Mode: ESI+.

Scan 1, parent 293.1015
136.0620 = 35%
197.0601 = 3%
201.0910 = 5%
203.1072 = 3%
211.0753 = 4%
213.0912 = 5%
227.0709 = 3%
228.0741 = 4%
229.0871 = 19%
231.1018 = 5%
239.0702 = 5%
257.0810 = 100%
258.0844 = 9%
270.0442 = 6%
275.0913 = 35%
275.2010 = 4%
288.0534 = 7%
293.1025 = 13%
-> Precursor loses H2O to 275.0913, 2 H2O to 257.0810. Likely Altenuene, COc1cc(O)c2c(c1)C1=CC(O)C(O)CC1(C)OC2=O (C15H16O6, [M+H]+). Estimated probability 0.90. tR 39 s.
Possible structures for C15H16O6 [M+H]+ (probability): Altenuene, COc1cc(O)c2c(c1)C1=CC(O)C(O)CC1(C)OC2=O (0.90); other (0.10)

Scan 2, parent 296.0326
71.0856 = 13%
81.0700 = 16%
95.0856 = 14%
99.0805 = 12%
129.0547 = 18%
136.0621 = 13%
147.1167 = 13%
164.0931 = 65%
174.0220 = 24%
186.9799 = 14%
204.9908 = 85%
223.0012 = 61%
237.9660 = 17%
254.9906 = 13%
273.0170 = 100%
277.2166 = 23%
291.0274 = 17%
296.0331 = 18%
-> Tentative composition C9H16KNNaO4S+. This ion alone may not settle the call. Some main peaks are unassigned, so the spectrum may be mixed. tR 39 s.

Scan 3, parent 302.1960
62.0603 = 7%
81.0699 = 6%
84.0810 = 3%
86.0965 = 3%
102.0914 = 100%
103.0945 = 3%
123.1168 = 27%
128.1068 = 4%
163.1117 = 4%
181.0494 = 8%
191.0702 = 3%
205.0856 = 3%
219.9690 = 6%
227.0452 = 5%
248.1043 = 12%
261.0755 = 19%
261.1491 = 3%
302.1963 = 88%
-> [M+H]+ of C15H27NO5; best candidate, uncertain: CC1(C)CC(OC(=O)CCC(=O)O)CC(C)(C)N1CCO. Estimated probability 0.60. tR 39 s.
Possible structures for C15H27NO5 [M+H]+ (probability): CC1(C)CC(OC(=O)CCC(=O)O)CC(C)(C)N1CCO (0.60); CC1(C)CC(O)CC(C)(C)N1CCOC(=O)CCC(=O)O (0.05); CCON1C(C)(C)CC(OC(=O)CCC(=O)O)CC1(C)C (0.04); CC(O)N1C(C)(C)CC(OC(=O)CCC(=O)O)CC1(C)C (0.03); other (0.28)

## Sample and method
Species: Alternaria
Mass spectrometer: Q Exactive
Preparation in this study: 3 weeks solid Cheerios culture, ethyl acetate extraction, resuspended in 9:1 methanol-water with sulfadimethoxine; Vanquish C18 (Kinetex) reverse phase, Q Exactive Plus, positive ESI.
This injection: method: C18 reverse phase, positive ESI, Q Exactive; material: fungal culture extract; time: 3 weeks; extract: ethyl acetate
Dataset: Chemical and Genetic Fungal Diversity
